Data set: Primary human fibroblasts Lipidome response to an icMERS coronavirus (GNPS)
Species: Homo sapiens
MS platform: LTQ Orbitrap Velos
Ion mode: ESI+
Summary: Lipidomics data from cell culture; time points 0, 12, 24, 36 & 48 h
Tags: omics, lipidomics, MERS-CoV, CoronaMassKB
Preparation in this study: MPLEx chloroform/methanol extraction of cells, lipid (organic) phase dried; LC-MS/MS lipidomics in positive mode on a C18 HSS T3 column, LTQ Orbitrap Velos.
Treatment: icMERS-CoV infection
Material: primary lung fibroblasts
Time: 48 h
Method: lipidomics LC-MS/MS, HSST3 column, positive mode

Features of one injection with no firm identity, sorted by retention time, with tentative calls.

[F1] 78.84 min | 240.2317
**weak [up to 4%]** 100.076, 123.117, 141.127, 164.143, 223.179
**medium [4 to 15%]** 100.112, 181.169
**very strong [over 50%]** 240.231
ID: Ion formula probably C15H30NO+.

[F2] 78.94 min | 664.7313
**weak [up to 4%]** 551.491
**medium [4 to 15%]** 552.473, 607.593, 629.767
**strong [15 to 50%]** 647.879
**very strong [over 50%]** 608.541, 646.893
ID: Likely inorganic or metal-containing ion. This scan alone may not settle the call.

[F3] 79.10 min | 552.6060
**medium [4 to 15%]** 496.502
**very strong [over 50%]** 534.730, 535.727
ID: Ion formula probably C37H78NO+.

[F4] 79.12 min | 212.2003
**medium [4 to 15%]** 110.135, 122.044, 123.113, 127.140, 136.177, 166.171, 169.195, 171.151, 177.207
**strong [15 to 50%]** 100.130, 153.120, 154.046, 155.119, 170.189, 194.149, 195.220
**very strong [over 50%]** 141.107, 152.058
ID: Ion formula probably C13H26NO+. Some main peaks are unassigned, so the spectrum may be mixed.

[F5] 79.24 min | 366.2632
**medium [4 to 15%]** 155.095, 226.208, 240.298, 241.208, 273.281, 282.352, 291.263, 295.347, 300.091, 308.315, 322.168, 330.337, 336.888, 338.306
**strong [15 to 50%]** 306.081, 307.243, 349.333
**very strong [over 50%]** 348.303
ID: Ion formula probably C21H36NO4+. This scan alone may not settle the call. Some main peaks are unassigned, so the spectrum may be mixed.

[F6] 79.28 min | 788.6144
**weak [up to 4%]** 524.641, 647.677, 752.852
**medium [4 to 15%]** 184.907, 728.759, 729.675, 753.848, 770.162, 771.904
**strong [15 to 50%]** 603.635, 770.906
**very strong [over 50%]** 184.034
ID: Ion formula probably C44H87NO8P+.

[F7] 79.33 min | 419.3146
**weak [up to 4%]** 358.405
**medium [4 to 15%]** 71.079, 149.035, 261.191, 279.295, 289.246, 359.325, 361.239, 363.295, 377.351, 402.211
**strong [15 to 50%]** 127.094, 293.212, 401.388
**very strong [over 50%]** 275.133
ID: Ion formula probably C26H43O4+. This scan alone may not settle the call. Some main peaks are unassigned, so the spectrum may be mixed.

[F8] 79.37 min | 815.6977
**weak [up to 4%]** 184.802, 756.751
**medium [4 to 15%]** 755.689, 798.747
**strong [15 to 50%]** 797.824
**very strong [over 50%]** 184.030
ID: A weak lead: SM 42:1;O2, C47H95N2O6P, [M+H]+.

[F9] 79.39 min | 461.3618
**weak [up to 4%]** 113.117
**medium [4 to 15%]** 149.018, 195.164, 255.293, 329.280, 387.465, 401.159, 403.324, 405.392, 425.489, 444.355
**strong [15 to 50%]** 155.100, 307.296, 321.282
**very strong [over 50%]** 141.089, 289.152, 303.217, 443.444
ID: The ion is C29H49O4+. This scan alone may not settle the call. Some main peaks are unassigned, so the spectrum may be mixed.

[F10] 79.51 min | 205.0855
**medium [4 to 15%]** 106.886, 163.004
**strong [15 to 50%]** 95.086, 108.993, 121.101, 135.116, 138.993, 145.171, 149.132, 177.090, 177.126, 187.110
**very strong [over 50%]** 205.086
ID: Ion formula probably C12H13O3+.

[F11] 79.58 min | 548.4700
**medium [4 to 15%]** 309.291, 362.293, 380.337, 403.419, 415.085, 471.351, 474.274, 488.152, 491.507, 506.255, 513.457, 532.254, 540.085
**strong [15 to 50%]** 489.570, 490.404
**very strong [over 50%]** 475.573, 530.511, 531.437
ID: Ion formula probably C34H62NO4+. This scan alone may not settle the call.

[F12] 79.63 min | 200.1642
**medium [4 to 15%]** 98.096 [C6H12N+], 140.107 [C8H14NO+ (loss of C3H8O)]
**strong [15 to 50%]** 139.123, 140.126, 200.164 [precursor]
**very strong [over 50%]** 116.107 [C6H14NO+ (loss of C5H8O)], 158.117 [C8H16NO2+ (loss of C3H6)]
ID: Likely formula C11H21NO2 ([M+H]+, ion C11H22NO2+).

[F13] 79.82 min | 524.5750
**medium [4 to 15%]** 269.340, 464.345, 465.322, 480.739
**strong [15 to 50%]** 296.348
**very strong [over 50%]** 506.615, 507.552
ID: Ion formula probably C35H74NO+.

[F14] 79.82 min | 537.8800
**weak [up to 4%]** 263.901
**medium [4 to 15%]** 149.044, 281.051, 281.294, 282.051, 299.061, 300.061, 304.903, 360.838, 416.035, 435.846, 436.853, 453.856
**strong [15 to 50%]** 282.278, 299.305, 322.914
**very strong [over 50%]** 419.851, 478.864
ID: Likely inorganic or metal-containing ion.

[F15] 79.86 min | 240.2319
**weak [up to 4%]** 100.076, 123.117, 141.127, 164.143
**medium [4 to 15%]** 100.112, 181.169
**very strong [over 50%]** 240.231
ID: Ion formula probably C15H30NO+.

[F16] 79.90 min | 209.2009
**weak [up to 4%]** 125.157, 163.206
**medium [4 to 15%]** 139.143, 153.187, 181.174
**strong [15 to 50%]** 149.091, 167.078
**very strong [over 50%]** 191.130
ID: The ion is C13H25N2+. This scan alone may not settle the call. Some main peaks are unassigned, so the spectrum may be mixed.

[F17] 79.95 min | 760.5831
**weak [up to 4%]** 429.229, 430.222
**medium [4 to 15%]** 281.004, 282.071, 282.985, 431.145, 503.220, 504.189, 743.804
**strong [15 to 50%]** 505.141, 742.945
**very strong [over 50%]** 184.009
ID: Ion formula probably C42H83NO8P+.

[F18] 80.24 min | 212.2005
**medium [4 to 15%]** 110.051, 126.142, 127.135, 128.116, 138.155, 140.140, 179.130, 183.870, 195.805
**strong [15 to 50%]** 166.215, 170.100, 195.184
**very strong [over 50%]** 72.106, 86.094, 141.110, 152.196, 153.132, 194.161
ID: Ion formula probably C13H26NO+. This scan alone may not settle the call. Some main peaks are unassigned, so the spectrum may be mixed.

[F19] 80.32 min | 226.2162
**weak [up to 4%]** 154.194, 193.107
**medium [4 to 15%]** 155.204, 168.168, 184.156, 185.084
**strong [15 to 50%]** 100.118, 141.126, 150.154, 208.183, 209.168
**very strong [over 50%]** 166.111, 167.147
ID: Ion formula probably C14H28NO+. This scan alone may not settle the call. Some main peaks are unassigned, so the spectrum may be mixed.

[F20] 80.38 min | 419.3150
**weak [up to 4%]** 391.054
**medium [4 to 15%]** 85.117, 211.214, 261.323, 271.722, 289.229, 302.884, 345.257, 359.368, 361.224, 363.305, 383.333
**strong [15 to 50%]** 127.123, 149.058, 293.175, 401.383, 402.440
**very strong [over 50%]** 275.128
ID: Ion formula probably C26H43O4+. This scan alone may not settle the call. Some main peaks are unassigned, so the spectrum may be mixed.

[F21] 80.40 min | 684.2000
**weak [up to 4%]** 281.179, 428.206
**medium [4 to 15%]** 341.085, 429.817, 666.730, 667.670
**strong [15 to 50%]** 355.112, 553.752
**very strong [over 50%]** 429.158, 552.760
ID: Likely siloxane background ion. This scan alone may not settle the call.

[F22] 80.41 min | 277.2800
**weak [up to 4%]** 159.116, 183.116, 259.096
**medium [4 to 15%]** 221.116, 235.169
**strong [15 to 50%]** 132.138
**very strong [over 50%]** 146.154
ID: No confident formula. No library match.

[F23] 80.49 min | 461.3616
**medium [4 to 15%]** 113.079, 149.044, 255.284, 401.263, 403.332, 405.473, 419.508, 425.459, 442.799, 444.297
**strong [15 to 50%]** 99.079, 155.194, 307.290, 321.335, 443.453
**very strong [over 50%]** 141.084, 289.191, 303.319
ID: Ion formula probably C29H49O4+. This scan alone may not settle the call. Some main peaks are unassigned, so the spectrum may be mixed.

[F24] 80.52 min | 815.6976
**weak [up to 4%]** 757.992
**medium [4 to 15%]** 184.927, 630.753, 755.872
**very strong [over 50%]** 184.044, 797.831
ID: A weak lead: SM 42:1;O2, C47H95N2O6P, [M+H]+.

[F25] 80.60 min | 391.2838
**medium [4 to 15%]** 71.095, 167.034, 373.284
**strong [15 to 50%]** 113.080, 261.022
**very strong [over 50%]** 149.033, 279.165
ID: Likely formula C24H38O4 ([M+H]+, ion C24H39O4+). Some main peaks are unassigned, so the spectrum may be mixed.
